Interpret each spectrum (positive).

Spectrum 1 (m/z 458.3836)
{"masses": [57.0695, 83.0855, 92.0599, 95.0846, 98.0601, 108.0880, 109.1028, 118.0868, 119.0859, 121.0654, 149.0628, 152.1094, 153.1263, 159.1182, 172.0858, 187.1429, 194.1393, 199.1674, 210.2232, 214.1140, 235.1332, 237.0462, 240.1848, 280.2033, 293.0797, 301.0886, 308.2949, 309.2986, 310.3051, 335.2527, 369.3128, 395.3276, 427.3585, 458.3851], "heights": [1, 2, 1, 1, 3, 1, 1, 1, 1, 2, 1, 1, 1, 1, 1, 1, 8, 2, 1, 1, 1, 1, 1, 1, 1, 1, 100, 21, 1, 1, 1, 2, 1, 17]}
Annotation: Candidate ion formulas, none certain: C26H52NO5+ 0.56. If C26H52NO5+: fragment formulas: 308.2949 C20H38NO+, 194.1393 C8H20NO4+. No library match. tR 35.4 min.

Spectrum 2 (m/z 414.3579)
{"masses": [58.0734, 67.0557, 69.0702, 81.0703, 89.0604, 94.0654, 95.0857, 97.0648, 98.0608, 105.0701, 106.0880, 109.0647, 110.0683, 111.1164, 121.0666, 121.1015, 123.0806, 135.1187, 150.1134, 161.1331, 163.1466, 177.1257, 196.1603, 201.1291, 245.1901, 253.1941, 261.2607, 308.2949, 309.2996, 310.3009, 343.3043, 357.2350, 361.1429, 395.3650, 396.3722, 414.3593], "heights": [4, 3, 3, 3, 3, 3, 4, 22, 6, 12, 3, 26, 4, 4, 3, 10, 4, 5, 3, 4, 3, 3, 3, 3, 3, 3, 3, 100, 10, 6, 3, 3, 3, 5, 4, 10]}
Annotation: Small ions: 121.1015 C9H13+, 109.0647 C7H9O+, 105.0701 C8H9+, 97.0648 C6H9O+. Candidate ion formulas, none certain: C24H48NO4+ 0.41. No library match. tR 35.4 min.

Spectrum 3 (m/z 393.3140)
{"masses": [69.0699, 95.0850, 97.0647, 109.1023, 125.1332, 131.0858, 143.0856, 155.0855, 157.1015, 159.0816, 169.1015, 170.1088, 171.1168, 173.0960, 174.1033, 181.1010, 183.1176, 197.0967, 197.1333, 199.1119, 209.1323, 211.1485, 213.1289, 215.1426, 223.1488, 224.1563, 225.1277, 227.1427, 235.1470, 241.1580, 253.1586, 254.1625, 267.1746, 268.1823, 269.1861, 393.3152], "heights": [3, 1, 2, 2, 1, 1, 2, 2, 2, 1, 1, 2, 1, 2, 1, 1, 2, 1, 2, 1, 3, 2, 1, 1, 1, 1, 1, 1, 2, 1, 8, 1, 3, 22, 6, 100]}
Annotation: Candidate ion formulas, none certain: C28H41O+ 0.68. If C28H41O+: peaks explained: 267.1746 C19H23O+, 253.1586 C18H21O+, 223.1488 C17H19+, 215.1426 C15H19O+, 211.1485 C16H19+, 209.1323 C16H17+, 199.1119 C14H15O+, 197.1333 C15H17+, 197.0967 C14H13O+, 183.1176 C14H15+, 181.1010 C14H13+, 173.0960 C12H13O+, 171.1168 C13H15+, 169.1015 C13H13+, 157.1015 C12H13+, 155.0855 C12H11+, 143.0856 C11H11+, 125.1332 C9H17+, 97.0647 C6H9O+, 69.0699 C5H9+. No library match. tR 35.4 min.

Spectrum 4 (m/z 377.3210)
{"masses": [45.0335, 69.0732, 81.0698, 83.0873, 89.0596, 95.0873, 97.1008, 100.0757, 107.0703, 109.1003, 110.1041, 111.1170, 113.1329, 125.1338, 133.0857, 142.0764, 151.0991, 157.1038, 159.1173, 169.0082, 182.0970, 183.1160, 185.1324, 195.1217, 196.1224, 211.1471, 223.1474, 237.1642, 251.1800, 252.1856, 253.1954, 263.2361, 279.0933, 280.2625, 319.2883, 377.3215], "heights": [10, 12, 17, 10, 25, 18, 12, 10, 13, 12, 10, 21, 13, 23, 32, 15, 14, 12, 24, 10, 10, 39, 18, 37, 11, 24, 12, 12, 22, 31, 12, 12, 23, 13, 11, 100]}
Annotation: Small ions: 159.1173 C12H15+, 133.0857 C6H13O3+, 113.1329 C8H17+, 111.1170 C8H15+, 107.0703 C4H11O3+, 100.0757 C5H10NO+, 97.1008 C7H13+, 89.0596 C4H9O2+, 81.0698 C6H9+, 45.0335 C2H5O+. No formula scored well. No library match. tR 35.4 min.

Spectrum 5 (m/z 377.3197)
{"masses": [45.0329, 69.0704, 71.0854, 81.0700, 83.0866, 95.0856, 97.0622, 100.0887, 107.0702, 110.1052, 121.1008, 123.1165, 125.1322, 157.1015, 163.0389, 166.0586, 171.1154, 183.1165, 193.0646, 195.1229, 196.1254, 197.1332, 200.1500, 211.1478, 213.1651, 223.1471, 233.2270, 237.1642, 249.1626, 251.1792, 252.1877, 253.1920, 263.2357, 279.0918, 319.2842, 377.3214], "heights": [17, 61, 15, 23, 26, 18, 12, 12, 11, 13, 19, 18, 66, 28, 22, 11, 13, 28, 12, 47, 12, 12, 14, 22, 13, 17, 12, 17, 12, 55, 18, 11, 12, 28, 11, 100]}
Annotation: Candidate ion formulas, none certain: C28H41+ 0.56. If C28H41+: fragment formulas: 251.1792 C19H23+, 237.1642 C18H21+, 233.2270 C17H29+, 211.1478 C16H19+, 197.1332 C15H17+, 183.1165 C14H15+, 157.1015 C12H13+, 125.1322 C9H17+, 123.1165 C9H15+, 121.1008 C9H13+, 95.0856 C7H11+, 81.0700 C6H9+, 71.0854 C5H11+, 69.0704 C5H9+. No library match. tR 35.5 min.

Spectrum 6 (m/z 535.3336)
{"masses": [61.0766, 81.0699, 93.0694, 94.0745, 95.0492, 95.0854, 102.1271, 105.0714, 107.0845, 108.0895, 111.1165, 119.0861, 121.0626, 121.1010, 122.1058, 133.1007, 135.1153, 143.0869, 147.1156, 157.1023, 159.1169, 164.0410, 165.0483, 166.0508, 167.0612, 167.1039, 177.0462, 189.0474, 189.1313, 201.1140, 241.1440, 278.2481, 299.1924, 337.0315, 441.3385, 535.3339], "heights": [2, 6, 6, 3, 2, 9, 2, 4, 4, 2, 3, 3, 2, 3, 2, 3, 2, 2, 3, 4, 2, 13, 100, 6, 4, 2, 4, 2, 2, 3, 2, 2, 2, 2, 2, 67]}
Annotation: Small ions: 95.0854 C7H11+, 93.0694 C7H9+, 81.0699 C6H9+. No formula scored well. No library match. tR 35.5 min.

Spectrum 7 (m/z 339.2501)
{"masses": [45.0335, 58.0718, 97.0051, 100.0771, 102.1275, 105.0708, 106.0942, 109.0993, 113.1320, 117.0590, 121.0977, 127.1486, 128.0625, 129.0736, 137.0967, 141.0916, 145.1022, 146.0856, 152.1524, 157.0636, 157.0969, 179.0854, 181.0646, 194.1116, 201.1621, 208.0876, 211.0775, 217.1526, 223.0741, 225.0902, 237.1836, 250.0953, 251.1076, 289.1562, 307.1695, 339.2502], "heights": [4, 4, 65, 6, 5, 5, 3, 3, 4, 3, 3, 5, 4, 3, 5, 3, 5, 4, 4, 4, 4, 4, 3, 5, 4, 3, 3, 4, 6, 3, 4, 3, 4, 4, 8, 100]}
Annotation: Small ions: 137.0967 C9H13O+, 127.1486 C9H19+, 121.0977 C4H13N2O2+, 113.1320 C8H17+, 102.1275 C6H16N+, 45.0335 C2H5O+. No formula scored well. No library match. tR 35.5 min.

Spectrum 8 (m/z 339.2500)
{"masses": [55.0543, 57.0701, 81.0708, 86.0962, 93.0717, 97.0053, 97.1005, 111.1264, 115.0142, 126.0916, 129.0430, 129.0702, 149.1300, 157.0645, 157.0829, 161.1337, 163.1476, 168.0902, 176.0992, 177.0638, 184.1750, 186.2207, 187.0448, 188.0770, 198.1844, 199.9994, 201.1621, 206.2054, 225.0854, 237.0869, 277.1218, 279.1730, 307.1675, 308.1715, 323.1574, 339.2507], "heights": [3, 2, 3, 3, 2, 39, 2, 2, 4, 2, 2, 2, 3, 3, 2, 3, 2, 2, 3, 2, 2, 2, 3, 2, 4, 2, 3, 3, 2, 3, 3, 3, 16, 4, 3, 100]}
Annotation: Small ions: 129.0702 C10H9+, 126.0916 C7H12NO+, 86.0962 C5H12N+, 57.0701 C4H9+, 55.0543 C4H7+. No formula scored well. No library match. tR 35.6 min.

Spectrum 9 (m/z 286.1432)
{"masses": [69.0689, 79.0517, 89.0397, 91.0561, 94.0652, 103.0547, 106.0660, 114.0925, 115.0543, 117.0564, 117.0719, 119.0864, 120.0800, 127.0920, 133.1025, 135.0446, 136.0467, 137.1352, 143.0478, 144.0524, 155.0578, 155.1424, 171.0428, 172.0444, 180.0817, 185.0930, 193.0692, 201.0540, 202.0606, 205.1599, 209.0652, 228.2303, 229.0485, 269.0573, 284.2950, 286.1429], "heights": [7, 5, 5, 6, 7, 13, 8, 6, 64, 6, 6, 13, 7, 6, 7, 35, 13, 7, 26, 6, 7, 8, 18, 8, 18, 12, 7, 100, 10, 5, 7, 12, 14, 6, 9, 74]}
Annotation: [M+H]+ of C17H19NO3; best candidate, uncertain: Piperine, O=C(C=CC=Cc1ccc2c(c1)OCO2)N1CCCCC1. Class: Benzodioxoles. (p = 0.56). tR 35.6 min.
Peak formulas, by exact mass: m/z 94.0652 C6H8N+; m/z 103.0547 C8H7+; m/z 106.0660 C7H8N+; m/z 115.0543 C9H7+; m/z 119.0864 C9H11+; m/z 120.0800 C8H10N+; m/z 135.0446 C8H7O2+; m/z 180.0817 C13H10N+; m/z 201.0540 C12H9O3+; m/z 286.1429 precursor
Chance of each structure for C17H19NO3 [M+H]+: Piperine, O=C(C=CC=Cc1ccc2c(c1)OCO2)N1CCCCC1 0.56; something else 0.44

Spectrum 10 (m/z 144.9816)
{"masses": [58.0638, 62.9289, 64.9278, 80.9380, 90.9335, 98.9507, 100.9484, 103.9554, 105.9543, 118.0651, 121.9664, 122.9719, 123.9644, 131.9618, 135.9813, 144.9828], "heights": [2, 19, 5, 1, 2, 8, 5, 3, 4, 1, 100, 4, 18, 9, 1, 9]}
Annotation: Likely inorganic or metal-containing ion. (p = 0.80). tR 35.6 min.

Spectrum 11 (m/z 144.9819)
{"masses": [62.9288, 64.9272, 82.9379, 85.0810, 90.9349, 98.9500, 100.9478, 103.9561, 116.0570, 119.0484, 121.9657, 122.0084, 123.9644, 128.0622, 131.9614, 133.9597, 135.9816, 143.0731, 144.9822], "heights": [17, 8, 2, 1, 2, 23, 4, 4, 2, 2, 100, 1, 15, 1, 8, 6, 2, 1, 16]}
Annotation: Likely inorganic or metal-containing ion. (p = 0.80). tR 35.6 min.

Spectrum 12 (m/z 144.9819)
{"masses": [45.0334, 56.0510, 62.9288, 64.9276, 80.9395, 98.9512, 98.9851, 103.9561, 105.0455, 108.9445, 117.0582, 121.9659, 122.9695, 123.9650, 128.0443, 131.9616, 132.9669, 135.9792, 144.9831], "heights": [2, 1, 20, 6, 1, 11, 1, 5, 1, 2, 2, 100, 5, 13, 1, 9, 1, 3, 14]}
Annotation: Likely inorganic or metal-containing ion. (p = 0.80). tR 35.6 min.

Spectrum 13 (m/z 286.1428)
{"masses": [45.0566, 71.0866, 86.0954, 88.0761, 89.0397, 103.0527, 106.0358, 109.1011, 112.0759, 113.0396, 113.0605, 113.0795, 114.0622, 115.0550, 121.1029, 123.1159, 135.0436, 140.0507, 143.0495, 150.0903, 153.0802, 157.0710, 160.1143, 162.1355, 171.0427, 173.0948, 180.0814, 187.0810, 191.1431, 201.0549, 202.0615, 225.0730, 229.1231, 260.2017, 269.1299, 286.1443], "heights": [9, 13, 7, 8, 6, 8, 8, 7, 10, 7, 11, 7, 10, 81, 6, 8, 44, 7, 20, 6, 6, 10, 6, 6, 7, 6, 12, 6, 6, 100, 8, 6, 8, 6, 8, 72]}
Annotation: [M+H]+ of C17H19NO3; best candidate, uncertain: Piperine, O=C(C=CC=Cc1ccc2c(c1)OCO2)N1CCCCC1. Class: Benzodioxoles. (p = 0.56). tR 35.7 min.
Peak formulas, by exact mass: m/z 88.0761 C4H10NO+; m/z 109.1011 C8H13+; m/z 112.0759 C6H10NO+; m/z 113.0605 C6H9O2+; m/z 115.0550 C9H7+; m/z 123.1159 C9H15+; m/z 135.0436 C8H7O2+; m/z 143.0495 C10H7O+; m/z 180.0814 C13H10N+; m/z 201.0549 C12H9O3+; m/z 229.1231 C15H17O2+; m/z 286.1443 precursor
Chance of each structure for C17H19NO3 [M+H]+: Piperine, O=C(C=CC=Cc1ccc2c(c1)OCO2)N1CCCCC1 0.56; O=C(C=CC=CC1=CC2=CCOC2=CO1)N1CCCCC1 0.03; something else 0.41

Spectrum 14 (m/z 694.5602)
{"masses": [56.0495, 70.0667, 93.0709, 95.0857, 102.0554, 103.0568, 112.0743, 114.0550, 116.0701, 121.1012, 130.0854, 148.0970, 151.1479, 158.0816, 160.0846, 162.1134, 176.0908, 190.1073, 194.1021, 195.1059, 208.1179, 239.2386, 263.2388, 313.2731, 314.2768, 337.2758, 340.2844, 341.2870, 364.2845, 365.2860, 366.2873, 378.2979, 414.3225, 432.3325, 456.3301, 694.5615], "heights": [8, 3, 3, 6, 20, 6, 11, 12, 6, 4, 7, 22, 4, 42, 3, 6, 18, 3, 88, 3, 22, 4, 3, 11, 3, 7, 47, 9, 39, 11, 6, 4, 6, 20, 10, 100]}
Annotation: Small ions: 158.0816 C7H12NO3+, 148.0970 C6H14NO3+, 116.0701 C5H10NO2+, 114.0550 C5H8NO2+, 102.0554 C4H8NO2+, 95.0857 C7H11+, 56.0495 C3H6N+. No formula scored well. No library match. tR 35.7 min.

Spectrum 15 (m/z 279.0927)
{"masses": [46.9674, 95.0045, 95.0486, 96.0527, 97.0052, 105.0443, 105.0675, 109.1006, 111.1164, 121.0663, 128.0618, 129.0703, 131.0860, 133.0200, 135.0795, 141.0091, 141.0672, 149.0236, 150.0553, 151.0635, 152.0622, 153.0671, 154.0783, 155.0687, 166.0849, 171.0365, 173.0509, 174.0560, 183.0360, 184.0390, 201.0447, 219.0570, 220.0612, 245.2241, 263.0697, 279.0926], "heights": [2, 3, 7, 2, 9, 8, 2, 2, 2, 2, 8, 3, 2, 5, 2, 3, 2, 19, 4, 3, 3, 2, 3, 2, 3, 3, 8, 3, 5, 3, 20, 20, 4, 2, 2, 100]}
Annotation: Composition C18H16OP+; not identified further. tR 35.7 min.

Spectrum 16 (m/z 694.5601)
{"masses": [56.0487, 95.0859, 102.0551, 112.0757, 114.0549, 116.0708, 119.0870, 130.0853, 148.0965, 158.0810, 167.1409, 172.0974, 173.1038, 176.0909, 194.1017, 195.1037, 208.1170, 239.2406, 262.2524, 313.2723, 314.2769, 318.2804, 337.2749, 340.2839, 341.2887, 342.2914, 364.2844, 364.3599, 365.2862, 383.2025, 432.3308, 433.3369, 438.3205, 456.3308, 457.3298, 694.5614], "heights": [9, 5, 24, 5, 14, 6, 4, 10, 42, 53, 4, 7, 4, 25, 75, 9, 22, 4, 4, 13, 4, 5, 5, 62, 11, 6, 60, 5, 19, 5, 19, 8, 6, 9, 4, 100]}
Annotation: Small ions: 172.0974 C8H14NO3+, 158.0810 C7H12NO3+, 148.0965 C6H14NO3+, 116.0708 C5H10NO2+, 114.0549 C5H8NO2+, 112.0757 C6H10NO+, 102.0551 C4H8NO2+, 95.0859 C7H11+. No formula scored well. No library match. tR 35.7 min.

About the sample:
Source: Stereospermum acuminatissimum
Study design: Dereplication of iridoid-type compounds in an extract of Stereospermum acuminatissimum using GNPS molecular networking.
Title: extraction of irridoids from stereospermum genus.
